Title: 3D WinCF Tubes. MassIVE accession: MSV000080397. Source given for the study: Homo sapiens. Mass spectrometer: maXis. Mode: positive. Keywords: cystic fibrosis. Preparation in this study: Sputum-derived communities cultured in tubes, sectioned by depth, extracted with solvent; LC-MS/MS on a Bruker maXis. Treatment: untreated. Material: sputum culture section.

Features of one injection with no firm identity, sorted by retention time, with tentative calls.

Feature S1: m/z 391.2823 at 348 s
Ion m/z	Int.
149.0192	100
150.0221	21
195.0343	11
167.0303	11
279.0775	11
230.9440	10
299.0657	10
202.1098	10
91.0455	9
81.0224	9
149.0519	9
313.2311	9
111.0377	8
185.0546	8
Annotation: Likely formula C24H38O4 ([M+H]+, ion C24H39O4+). Some main peaks are unassigned, so the spectrum may be mixed.

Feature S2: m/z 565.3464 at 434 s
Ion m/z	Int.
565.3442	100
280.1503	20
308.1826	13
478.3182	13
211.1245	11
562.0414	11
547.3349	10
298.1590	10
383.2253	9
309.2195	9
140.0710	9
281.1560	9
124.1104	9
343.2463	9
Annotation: Ion formula probably C28H50N2NaO8+. Another ion of the same compound would help confirm this.

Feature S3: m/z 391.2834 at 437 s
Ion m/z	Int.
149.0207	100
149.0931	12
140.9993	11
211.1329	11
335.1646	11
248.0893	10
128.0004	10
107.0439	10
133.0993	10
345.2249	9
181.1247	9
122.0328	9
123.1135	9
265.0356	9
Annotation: Likely formula C24H38O4 ([M+H]+, ion C24H39O4+). Some main peaks are unassigned, so the spectrum may be mixed.

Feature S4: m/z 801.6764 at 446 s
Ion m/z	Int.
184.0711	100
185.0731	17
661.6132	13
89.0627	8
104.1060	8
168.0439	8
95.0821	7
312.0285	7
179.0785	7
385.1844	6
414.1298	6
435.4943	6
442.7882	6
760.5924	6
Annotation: Fragments with one fitting formula: 104.1060 C5H14NO+. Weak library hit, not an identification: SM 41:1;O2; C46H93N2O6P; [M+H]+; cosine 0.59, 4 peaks.
